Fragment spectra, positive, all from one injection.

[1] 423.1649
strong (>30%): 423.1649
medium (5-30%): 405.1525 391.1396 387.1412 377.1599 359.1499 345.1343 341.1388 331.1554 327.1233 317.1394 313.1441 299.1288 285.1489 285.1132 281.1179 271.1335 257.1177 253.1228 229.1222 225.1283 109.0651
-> Ion C21H27O9+, likely [M+H]+ of C21H26O9; structure open. (p = 0.86). RT = 5.5 min.
Fragment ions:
- 423.1649 = precursor
- 391.1396 = C20H23O8+
- 377.1599 = C20H25O7+
- 359.1499 = C20H23O6+
- 345.1343 = C19H21O6+
- 341.1388 = C20H21O5+
- 331.1554 = C19H23O5+
- 327.1233 = C19H19O5+
- 317.1394 = C18H21O5+
- 313.1441 = C19H21O4+
- 299.1288 = C18H19O4+
- 285.1489 = C18H21O3+
- 285.1132 = C17H17O4+
- 281.1179 = C18H17O3+
- 271.1335 = C17H19O3+
- 257.1177 = C16H17O3+
- 253.1228 = C17H17O2+
- 229.1222 = C15H17O2+
- 225.1283 = C16H17O+
- 109.0651 = C7H9O+

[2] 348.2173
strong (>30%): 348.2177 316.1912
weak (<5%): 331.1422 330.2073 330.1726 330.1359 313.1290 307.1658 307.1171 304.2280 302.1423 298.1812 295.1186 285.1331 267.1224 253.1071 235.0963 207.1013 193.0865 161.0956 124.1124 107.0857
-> Ion C20H30NO4+, likely [M+H]+ of C20H29NO4; structure open. (p = 0.82). RT = 5.0 min.
Fragment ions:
- 348.2177 = precursor
- 316.1912 = C19H26NO3+
- 124.1124 = C8H14N+

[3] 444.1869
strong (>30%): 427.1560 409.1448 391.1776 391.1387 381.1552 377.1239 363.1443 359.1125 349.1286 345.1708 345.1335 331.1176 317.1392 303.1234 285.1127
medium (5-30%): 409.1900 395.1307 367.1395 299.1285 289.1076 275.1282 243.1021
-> Ion C20H30NO10+, likely [M+NH4]+ of C20H26O10; structure open. (p = 0.98). RT = 5.5 min.
Fragment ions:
- 391.1387 = C20H23O8+
- 381.1552 = C19H25O8+
- 377.1239 = C19H21O8+
- 367.1395 = C18H23O8+
- 363.1443 = C19H23O7+
- 359.1125 = C19H19O7+
- 349.1286 = C18H21O7+
- 345.1335 = C19H21O6+
- 331.1176 = C18H19O6+
- 317.1392 = C18H21O5+
- 303.1234 = C17H19O5+
- 299.1285 = C18H19O4+
- 285.1127 = C17H17O4+
- 275.1282 = C16H19O4+
- 243.1021 = C15H15O3+

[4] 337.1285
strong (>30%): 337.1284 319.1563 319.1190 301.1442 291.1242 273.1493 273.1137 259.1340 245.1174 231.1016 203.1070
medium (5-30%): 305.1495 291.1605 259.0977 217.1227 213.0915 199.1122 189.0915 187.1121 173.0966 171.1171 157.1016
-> The ion is C17H21O7+. (p = 0.98). RT = 5.1 min.
Fragment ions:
- 337.1284 = precursor
- 319.1190 = C17H19O6+
- 259.1340 = C16H19O3+
- 259.0977 = C15H15O4+
- 245.1174 = C15H17O3+
- 231.1016 = C14H15O3+
- 217.1227 = C14H17O2+
- 213.0915 = C14H13O2+
- 203.1070 = C13H15O2+
- 199.1122 = C14H15O+
- 189.0915 = C12H13O2+
- 187.1121 = C13H15O+
- 173.0966 = C12H13O+
- 171.1171 = C13H15+
- 157.1016 = C12H13+

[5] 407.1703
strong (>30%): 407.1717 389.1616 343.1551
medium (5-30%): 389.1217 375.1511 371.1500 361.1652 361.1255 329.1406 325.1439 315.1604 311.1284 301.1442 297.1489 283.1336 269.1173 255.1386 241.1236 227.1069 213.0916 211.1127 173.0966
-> Ion C21H27O8+, likely [M+H]+ of C21H26O8; structure open. (p = 0.74). RT = 5.3 min.
Fragment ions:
- 407.1717 = precursor
- 371.1500 = C21H23O6+
- 361.1652 = C20H25O6+
- 343.1551 = C20H23O5+
- 325.1439 = C20H21O4+
- 315.1604 = C19H23O4+
- 311.1284 = C19H19O4+
- 301.1442 = C18H21O4+
- 297.1489 = C19H21O3+
- 283.1336 = C18H19O3+
- 269.1173 = C17H17O3+
- 255.1386 = C17H19O2+
- 241.1236 = C16H17O2+
- 227.1069 = C15H15O2+
- 213.0916 = C14H13O2+
- 211.1127 = C15H15O+
- 173.0966 = C12H13O+

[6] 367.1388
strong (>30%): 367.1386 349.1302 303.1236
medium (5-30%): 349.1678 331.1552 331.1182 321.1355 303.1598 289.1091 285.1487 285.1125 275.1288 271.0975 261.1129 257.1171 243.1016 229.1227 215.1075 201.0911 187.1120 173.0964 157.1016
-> Ion C18H23O8+, likely [M+H]+ of C18H22O8; structure open. (p = 0.87). RT = 4.7 min.
Fragment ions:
- 367.1386 = precursor
- 331.1182 = C18H19O6+
- 303.1236 = C17H19O5+
- 285.1125 = C17H17O4+
- 275.1288 = C16H19O4+
- 271.0975 = C16H15O4+
- 261.1129 = C15H17O4+
- 257.1171 = C16H17O3+
- 243.1016 = C15H15O3+
- 229.1227 = C15H17O2+
- 215.1075 = C14H15O2+
- 201.0911 = C13H13O2+
- 187.1120 = C13H15O+
- 173.0964 = C12H13O+
- 157.1016 = C12H13+

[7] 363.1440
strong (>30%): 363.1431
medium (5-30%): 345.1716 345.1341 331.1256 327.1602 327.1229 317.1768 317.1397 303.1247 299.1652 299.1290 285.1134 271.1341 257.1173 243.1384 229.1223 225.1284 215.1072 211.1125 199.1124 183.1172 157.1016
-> Ion C19H23O7+, likely [M+H]+ of C19H22O7; structure open. (p = 0.88). RT = 5.6 min.
Fragment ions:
- 363.1431 = precursor
- 345.1341 = C19H21O6+
- 327.1229 = C19H19O5+
- 317.1397 = C18H21O5+
- 299.1290 = C18H19O4+
- 285.1134 = C17H17O4+
- 271.1341 = C17H19O3+
- 257.1173 = C16H17O3+
- 243.1384 = C16H19O2+
- 229.1223 = C15H17O2+
- 225.1284 = C16H17O+
- 215.1072 = C14H15O2+
- 211.1125 = C15H15O+
- 199.1124 = C14H15O+
- 183.1172 = C14H15+
- 157.1016 = C12H13+

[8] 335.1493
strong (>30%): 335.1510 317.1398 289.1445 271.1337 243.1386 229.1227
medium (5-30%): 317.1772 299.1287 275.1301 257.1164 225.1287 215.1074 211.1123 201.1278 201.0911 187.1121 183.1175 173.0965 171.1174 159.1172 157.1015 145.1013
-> Ion C18H23O6+, likely [M+H]+ of C18H22O6; structure open. (p = 0.74). RT = 5.5 min.
Fragment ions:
- 335.1510 = precursor
- 299.1287 = C18H19O4+
- 289.1445 = C17H21O4+
- 271.1337 = C17H19O3+
- 243.1386 = C16H19O2+
- 229.1227 = C15H17O2+
- 225.1287 = C16H17O+
- 215.1074 = C14H15O2+
- 211.1123 = C15H15O+
- 201.1278 = C14H17O+
- 201.0911 = C13H13O2+
- 187.1121 = C13H15O+
- 183.1175 = C14H15+
- 173.0965 = C12H13O+
- 171.1174 = C13H15+
- 159.1172 = C12H15+
- 157.1015 = C12H13+
- 145.1013 = C11H13+

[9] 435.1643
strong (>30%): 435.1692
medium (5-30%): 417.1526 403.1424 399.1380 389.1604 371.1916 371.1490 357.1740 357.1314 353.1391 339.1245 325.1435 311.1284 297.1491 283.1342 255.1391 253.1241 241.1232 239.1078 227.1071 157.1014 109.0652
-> Mass differences fit CH2O2 + H2O to 371.1490. Low-mass fragments fit 157.1014 C12H13+, 109.0652 C7H9O+. No confident formula. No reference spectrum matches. RT = 5.4 min

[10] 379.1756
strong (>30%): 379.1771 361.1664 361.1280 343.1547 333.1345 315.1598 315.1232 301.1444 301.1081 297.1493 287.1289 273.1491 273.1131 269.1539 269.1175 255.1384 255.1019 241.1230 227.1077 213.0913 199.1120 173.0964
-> Ion C20H27O7+, likely [M+H]+ of C20H26O7; structure open. (p = 0.92). RT = 5.3 min.
Fragment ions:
- 379.1771 = precursor
- 343.1547 = C20H23O5+
- 333.1345 = C18H21O6+
- 315.1598 = C19H23O4+
- 315.1232 = C18H19O5+
- 301.1444 = C18H21O4+
- 301.1081 = C17H17O5+
- 297.1493 = C19H21O3+
- 287.1289 = C17H19O4+
- 273.1491 = C17H21O3+
- 273.1131 = C16H17O4+
- 269.1539 = C18H21O2+
- 269.1175 = C17H17O3+
- 255.1384 = C17H19O2+
- 241.1230 = C16H17O2+
- 227.1077 = C15H15O2+
- 213.0913 = C14H13O2+
- 199.1120 = C14H15O+
- 173.0964 = C12H13O+

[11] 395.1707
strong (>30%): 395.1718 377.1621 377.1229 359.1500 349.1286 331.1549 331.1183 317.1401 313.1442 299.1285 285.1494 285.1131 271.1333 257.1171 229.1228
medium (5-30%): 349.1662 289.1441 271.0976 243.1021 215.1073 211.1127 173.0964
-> Ion C20H27O8+, likely [M+H]+ of C20H26O8; structure open. Likely class: Prenol lipids. (p = 0.95). RT = 5.2 min.
Fragment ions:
- 395.1718 = precursor
- 359.1500 = C20H23O6+
- 349.1286 = C18H21O7+
- 331.1549 = C19H23O5+
- 331.1183 = C18H19O6+
- 313.1442 = C19H21O4+
- 299.1285 = C18H19O4+
- 289.1441 = C17H21O4+
- 285.1494 = C18H21O3+
- 285.1131 = C17H17O4+
- 271.1333 = C17H19O3+
- 257.1171 = C16H17O3+
- 243.1021 = C15H15O3+
- 229.1228 = C15H17O2+
- 215.1073 = C14H15O2+
- 211.1127 = C15H15O+
- 173.0964 = C12H13O+

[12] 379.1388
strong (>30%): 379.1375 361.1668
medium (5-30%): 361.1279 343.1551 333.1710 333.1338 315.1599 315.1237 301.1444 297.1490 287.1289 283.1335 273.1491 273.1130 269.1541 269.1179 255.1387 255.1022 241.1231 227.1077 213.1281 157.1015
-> The ion is C19H23O8+. (p = 0.98). RT = 5.5 min.
Fragment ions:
- 379.1375 = precursor
- 361.1279 = C19H21O7+
- 333.1338 = C18H21O6+
- 315.1237 = C18H19O5+
- 301.1444 = C18H21O4+
- 287.1289 = C17H19O4+
- 283.1335 = C18H19O3+
- 273.1491 = C17H21O3+
- 273.1130 = C16H17O4+
- 269.1179 = C17H17O3+
- 255.1387 = C17H19O2+
- 255.1022 = C16H15O3+
- 241.1231 = C16H17O2+
- 227.1077 = C15H15O2+
- 213.1281 = C15H17O+
- 157.1015 = C12H13+

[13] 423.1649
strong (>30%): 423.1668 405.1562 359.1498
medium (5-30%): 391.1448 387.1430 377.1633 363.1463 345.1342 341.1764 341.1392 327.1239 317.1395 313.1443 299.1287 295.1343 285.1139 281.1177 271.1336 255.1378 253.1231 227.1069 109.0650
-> Ion C21H27O9+, likely [M+H]+ of C21H26O9; structure open. Likely class: Prenol lipids. (p = 0.92). RT = 5.1 min.
Fragment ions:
- 423.1668 = precursor
- 359.1498 = C20H23O6+
- 345.1342 = C19H21O6+
- 341.1392 = C20H21O5+
- 327.1239 = C19H19O5+
- 317.1395 = C18H21O5+
- 313.1443 = C19H21O4+
- 299.1287 = C18H19O4+
- 281.1177 = C18H17O3+
- 271.1336 = C17H19O3+
- 255.1378 = C17H19O2+
- 253.1231 = C17H17O2+
- 227.1069 = C15H15O2+
- 109.0650 = C7H9O+

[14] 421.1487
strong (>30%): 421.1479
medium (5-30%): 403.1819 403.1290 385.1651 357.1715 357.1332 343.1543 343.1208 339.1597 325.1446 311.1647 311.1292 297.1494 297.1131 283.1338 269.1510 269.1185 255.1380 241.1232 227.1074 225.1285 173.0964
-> Best ion formula, uncertain: C21H25O9+. This scan alone may not settle the call. (p = 0.86). RT = 5.5 min.
Fragment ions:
- 421.1479 = precursor
- 357.1332 = C20H21O6+
- 343.1543 = C20H23O5+
- 325.1446 = C20H21O4+
- 297.1494 = C19H21O3+
- 297.1131 = C18H17O4+
- 283.1338 = C18H19O3+
- 269.1185 = C17H17O3+
- 255.1380 = C17H19O2+
- 241.1232 = C16H17O2+
- 227.1074 = C15H15O2+
- 225.1285 = C16H17O+
- 173.0964 = C12H13O+

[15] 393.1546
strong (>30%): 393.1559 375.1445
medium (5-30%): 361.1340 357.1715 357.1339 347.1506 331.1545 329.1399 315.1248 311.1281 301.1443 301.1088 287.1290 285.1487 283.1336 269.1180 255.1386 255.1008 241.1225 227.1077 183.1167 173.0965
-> Ion C20H25O8+, likely [M+H]+ of C20H24O8; structure open. (p = 0.89). RT = 4.9 min.
Fragment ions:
- 393.1559 = precursor
- 375.1445 = C20H23O7+
- 357.1339 = C20H21O6+
- 331.1545 = C19H23O5+
- 311.1281 = C19H19O4+
- 301.1443 = C18H21O4+
- 287.1290 = C17H19O4+
- 285.1487 = C18H21O3+
- 283.1336 = C18H19O3+
- 269.1180 = C17H17O3+
- 255.1386 = C17H19O2+
- 241.1225 = C16H17O2+
- 227.1077 = C15H15O2+
- 183.1167 = C14H15+
- 173.0965 = C12H13O+

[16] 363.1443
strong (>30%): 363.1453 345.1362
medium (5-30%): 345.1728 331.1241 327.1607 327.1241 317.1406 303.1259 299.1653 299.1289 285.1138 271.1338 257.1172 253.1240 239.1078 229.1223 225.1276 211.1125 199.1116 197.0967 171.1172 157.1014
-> The ion is C19H23O7+. May be an in-source fragment. (p = 1.00). RT = 4.9 min.
Fragment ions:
- 363.1453 = precursor
- 327.1241 = C19H19O5+
- 299.1289 = C18H19O4+
- 271.1338 = C17H19O3+
- 257.1172 = C16H17O3+
- 239.1078 = C16H15O2+
- 229.1223 = C15H17O2+
- 225.1276 = C16H17O+
- 211.1125 = C15H15O+
- 199.1116 = C14H15O+
- 197.0967 = C14H13O+
- 171.1172 = C13H15+
- 157.1014 = C12H13+

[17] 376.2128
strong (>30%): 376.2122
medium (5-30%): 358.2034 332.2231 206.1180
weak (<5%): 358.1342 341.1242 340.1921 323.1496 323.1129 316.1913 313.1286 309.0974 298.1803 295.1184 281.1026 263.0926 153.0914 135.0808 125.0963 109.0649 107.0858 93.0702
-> Ion C21H30NO5+, likely [M+H]+ of C21H29NO5; structure open. (p = 0.76). RT = 5.1 min.
Fragment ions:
- 376.2122 = precursor
- 340.1921 = C21H26NO3+
- 332.2231 = C20H30NO3+
- 316.1913 = C19H26NO3+
- 298.1803 = C19H24NO2+
- 263.0926 = C14H15O5+
- 206.1180 = C12H16NO2+
- 153.0914 = C9H13O2+
- 135.0808 = C9H11O+
- 125.0963 = C8H13O+
- 109.0649 = C7H9O+
- 107.0858 = C8H11+
- 93.0702 = C7H9+

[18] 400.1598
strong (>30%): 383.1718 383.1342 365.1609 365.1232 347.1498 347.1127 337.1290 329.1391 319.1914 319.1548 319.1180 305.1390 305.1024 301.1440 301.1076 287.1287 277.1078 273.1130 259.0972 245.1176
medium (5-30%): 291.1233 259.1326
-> Ion C18H26NO9+, likely [M+NH4]+ of C18H22O9; structure open. (p = 0.99). RT = 4.8 min.
Fragment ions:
- 383.1342 = C18H23O9+
- 365.1232 = C18H21O8+
- 347.1127 = C18H19O7+
- 337.1290 = C17H21O7+
- 319.1180 = C17H19O6+
- 305.1390 = C17H21O5+
- 305.1024 = C16H17O6+
- 301.1076 = C17H17O5+
- 291.1233 = C16H19O5+
- 287.1287 = C17H19O4+
- 277.1078 = C15H17O5+
- 273.1130 = C16H17O4+
- 259.1326 = C16H19O3+
- 259.0972 = C15H15O4+
- 245.1176 = C15H17O3+

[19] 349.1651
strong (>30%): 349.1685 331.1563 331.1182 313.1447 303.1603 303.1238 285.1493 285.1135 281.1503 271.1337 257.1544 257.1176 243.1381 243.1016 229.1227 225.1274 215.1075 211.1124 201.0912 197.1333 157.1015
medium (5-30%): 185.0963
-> Ion C19H25O6+, likely [M+H]+ of C19H24O6; structure open. (p = 0.89). RT = 5.3 min.
Fragment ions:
- 349.1685 = precursor
- 313.1447 = C19H21O4+
- 303.1603 = C18H23O4+
- 303.1238 = C17H19O5+
- 285.1493 = C18H21O3+
- 271.1337 = C17H19O3+
- 257.1544 = C17H21O2+
- 257.1176 = C16H17O3+
- 243.1381 = C16H19O2+
- 243.1016 = C15H15O3+
- 229.1227 = C15H17O2+
- 225.1274 = C16H17O+
- 215.1075 = C14H15O2+
- 211.1124 = C15H15O+
- 201.0912 = C13H13O2+
- 197.1333 = C15H17+
- 185.0963 = C13H13O+
- 157.1015 = C12H13+

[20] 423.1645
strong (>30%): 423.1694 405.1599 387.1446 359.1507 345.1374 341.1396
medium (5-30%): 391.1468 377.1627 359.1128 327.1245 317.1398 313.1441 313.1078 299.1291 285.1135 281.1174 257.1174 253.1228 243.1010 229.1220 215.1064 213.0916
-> Ion C21H27O9+, likely [M+H]+ of C21H26O9; structure open. Likely class: Prenol lipids. (p = 0.93). RT = 4.7 min.
Fragment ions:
- 423.1694 = precursor
- 387.1446 = C21H23O7+
- 359.1128 = C19H19O7+
- 341.1396 = C20H21O5+
- 313.1441 = C19H21O4+
- 313.1078 = C18H17O5+
- 299.1291 = C18H19O4+
- 285.1135 = C17H17O4+
- 281.1174 = C18H17O3+
- 257.1174 = C16H17O3+
- 253.1228 = C17H17O2+
- 243.1010 = C15H15O3+
- 229.1220 = C15H17O2+
- 215.1064 = C14H15O2+
- 213.0916 = C14H13O2+

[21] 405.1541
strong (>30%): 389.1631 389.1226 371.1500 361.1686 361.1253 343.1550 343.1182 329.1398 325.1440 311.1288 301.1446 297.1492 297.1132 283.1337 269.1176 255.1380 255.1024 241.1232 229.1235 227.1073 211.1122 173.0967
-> Best ion formula, uncertain: C21H25O8+. This scan alone may not settle the call. (p = 0.86). RT = 5.2 min.
Fragment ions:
- 389.1226 = C20H21O8+
- 343.1550 = C20H23O5+
- 343.1182 = C19H19O6+
- 329.1398 = C19H21O5+
- 325.1440 = C20H21O4+
- 311.1288 = C19H19O4+
- 301.1446 = C18H21O4+
- 297.1492 = C19H21O3+
- 297.1132 = C18H17O4+
- 283.1337 = C18H19O3+
- 269.1176 = C17H17O3+
- 255.1380 = C17H19O2+
- 255.1024 = C16H15O3+
- 241.1232 = C16H17O2+
- 229.1235 = C15H17O2+
- 227.1073 = C15H15O2+
- 211.1122 = C15H15O+
- 173.0967 = C12H13O+

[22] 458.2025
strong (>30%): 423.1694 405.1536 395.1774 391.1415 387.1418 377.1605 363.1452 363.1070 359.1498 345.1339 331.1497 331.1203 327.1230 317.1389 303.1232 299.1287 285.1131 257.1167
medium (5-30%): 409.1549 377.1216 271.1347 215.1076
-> Ion C21H32NO10+, likely [M+NH4]+ of C21H28O10; structure open. RT = 5.4 min

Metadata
Source given for the study: environmental samples
Instrument: Q Exactive
Method: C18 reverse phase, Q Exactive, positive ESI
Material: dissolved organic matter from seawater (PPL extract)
Extract: solid phase extraction (PPL), methanol
Project: Lab ETNP 2017 and 2018
Tags: DOM, marine metabolomes
MassIVE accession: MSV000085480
